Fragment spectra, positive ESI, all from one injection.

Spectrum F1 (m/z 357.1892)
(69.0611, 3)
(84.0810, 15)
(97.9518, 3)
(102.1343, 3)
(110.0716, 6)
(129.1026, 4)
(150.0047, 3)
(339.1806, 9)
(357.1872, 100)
Low-mass fragments fit 129.1026 C6H13N2O+, 110.0716 C5H8N3+, 84.0810 C5H10N+. Commonly read as 110.0716 (histidine immonium), 84.0810 (lysine or pipecolate immonium), though other structures fit. No confident formula. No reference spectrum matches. It comes off at 125 s.

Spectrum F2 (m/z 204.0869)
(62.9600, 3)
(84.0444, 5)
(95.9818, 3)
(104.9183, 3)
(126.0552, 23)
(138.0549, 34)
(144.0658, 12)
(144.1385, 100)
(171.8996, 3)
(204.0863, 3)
Losses from the precursor: C2H4O2 to 144.0658. Ion formula C8H14NO5+; adduct and structure open. Some main peaks are unassigned, so the spectrum may be mixed. It comes off at 112 s.

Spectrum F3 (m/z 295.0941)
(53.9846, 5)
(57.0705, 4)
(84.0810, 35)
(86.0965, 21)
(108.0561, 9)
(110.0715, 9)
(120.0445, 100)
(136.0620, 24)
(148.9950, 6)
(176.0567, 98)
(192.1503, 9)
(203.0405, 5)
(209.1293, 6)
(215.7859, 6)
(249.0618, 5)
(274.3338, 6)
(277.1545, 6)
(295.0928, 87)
Ion formula C14H11N6O2+; adduct and structure open. It comes off at 127 s.
Candidates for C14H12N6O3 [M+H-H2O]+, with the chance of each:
  Pteroic acid, Nc1nc(O)c2nc(CNc3ccc(C(=O)O)cc3)cnc2n1: 0.30
  none of these: 0.70

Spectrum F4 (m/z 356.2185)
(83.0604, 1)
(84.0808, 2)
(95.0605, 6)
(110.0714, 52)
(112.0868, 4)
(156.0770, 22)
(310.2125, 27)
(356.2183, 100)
Losses from the precursor: CH2O2 to 310.2125. Ion formula probably C17H30N3O5+. A better scan would help confirm this. It comes off at 118 s.

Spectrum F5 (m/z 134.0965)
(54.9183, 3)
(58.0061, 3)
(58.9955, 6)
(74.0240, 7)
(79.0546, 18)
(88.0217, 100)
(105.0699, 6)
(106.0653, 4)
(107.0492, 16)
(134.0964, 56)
Ion formula C9H12N+; adduct and structure open. Possibly formed in the source. It comes off at 115 s.

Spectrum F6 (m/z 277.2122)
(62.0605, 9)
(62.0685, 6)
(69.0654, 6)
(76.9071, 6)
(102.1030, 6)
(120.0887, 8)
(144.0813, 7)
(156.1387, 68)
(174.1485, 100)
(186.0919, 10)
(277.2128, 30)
Ion formula probably C13H29N2O4+. It comes off at 110 s.

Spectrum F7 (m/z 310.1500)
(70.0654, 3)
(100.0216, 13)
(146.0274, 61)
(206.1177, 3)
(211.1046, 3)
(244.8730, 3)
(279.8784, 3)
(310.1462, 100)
Ion formula probably C16H24NO3S+. It comes off at 114 s.
Candidates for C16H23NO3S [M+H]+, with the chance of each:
  CCC(C)(C)c1ccc(OCC2NC(C(=O)O)CS2)cc1: 0.09
  Cc1ccc(C(C)(C)C)c(OCC2NC(C(=O)O)CS2)c1: 0.08
  none of these: 0.83

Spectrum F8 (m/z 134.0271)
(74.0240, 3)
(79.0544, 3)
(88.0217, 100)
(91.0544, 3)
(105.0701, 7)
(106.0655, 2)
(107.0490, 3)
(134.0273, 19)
Losses from the precursor: CH2O2 to 88.0217. [M+H]+ of C4H7NO2S, probably Thiazolidine-4-carboxylic acid, O=C(O)C1CSCN1. Likely class: Carboxylic acids and derivatives. It comes off at 118 s.
Candidates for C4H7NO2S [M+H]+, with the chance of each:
  Thiazolidine-4-carboxylic acid, O=C(O)C1CSCN1: 0.83
  none of these: 0.17

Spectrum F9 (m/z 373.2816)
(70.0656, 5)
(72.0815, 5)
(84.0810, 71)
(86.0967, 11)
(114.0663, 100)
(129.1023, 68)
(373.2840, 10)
Tentatively Leu-Lys-Leu, CC(C)CC(N)C(=O)NC(CCCCN)C(=O)NC(CC(C)C)C(=O)O or a related isomer (C18H36N4O4, [M+H]+). A better scan would help confirm this. It comes off at 121 s.

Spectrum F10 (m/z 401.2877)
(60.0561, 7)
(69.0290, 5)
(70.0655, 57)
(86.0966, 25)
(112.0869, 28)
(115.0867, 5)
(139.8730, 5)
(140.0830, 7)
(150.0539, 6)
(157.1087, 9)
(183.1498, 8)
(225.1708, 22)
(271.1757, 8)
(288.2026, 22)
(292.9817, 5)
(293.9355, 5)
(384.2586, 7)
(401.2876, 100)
Tentatively Arg-Ile-Ile, CCC(C)C(NC(=O)C(NC(=O)C(N)CCCN=C(N)N)C(C)CC)C(=O)O or a related isomer (C18H36N6O4, [M+H]+). Likely class: Polypeptides. It comes off at 127 s.
Candidates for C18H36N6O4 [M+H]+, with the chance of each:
  Arg-Ile-Ile, CCC(C)C(NC(=O)C(NC(=O)C(N)CCCN=C(N)N)C(C)CC)C(=O)O: 0.10
  Arg-Leu-Leu, CC(C)CC(NC(=O)C(CC(C)C)NC(=O)C(N)CCCN=C(N)N)C(=O)O: 0.05
  Arg-Leu-Ile, CCC(C)C(NC(=O)C(CC(C)C)NC(=O)C(N)CCCN=C(N)N)C(=O)O: 0.04
  none of these: 0.81

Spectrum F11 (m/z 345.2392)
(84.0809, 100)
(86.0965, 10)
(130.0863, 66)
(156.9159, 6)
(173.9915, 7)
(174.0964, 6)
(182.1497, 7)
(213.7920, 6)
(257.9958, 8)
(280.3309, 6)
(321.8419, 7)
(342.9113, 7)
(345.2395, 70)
Low-mass fragments fit 130.0863 C6H12NO2+, 86.0965 C5H12N+, 84.0809 C5H10N+. Commonly read as 84.0809 (lysine or pipecolate immonium), though other structures fit. Tentative formulas, best first: C17H33N2O5+ (score 0.14, explains 48%). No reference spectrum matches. It comes off at 123 s.

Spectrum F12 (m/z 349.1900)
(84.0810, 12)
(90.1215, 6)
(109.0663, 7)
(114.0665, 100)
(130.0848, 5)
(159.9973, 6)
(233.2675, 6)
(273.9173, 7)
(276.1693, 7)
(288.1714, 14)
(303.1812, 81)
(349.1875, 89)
Ion formula probably C17H25N4O4+. It comes off at 122 s.

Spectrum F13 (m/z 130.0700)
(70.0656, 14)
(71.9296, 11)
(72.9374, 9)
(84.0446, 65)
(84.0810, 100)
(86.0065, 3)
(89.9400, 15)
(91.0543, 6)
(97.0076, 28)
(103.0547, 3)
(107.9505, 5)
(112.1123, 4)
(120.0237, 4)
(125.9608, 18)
Low-mass fragments fit 84.0810 C5H10N+, 70.0656 C4H8N+. Commonly read as 84.0810 (lysine or pipecolate immonium), though other structures fit. No confident formula. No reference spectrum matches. It comes off at 125 s.

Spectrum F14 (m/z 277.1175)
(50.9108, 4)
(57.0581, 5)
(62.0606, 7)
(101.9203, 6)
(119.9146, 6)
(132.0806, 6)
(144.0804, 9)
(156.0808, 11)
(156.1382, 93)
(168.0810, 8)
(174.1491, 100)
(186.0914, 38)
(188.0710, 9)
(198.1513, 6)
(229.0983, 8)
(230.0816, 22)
Low-mass fragments fit 156.0808 C11H10N+, 132.0806 C9H10N+, 62.0606 C2H8NO+. No confident formula. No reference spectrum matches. It comes off at 112 s.

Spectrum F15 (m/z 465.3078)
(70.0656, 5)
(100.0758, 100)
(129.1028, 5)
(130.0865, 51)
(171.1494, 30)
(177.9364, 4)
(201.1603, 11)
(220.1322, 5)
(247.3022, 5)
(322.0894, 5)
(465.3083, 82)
C24H41N4O5+; most likely C24H40N4O5 as [M+H]+. No structure assigned. A better scan would help confirm this. It comes off at 126 s.

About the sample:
Sample origin: Mus musculus
MS platform: Q Exactive
Study design: Male C57BL/6N mice were immunized with heat-killed Mycobacterium vaccae or vehicle, then kept under normal light:dark cycles or chronic disruption of rhythms, with some exposed to social defeat. Fecal metabolomes were profiled by LC-MS/MS on days -1, 48 and 62 to test effects of immunization and rhythm disruption.
Preparation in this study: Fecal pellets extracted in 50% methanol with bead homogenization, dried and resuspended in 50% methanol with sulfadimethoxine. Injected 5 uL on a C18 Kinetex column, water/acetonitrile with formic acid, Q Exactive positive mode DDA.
Treatment: heat-killed Mycobacterium vaccae immunization (vs vehicle)
Setting: chronic disruption of rhythms
Time: day 62
Material: feces
Strain: C57BL/6N
Latitude and longitude as deposited: 40.10 N, 107.25 W
Method: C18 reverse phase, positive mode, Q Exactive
Social defeat: SHC
Data set: ONR Primary - Stool
Tags: GNPS, stool, sleep, metabolomics
MassIVE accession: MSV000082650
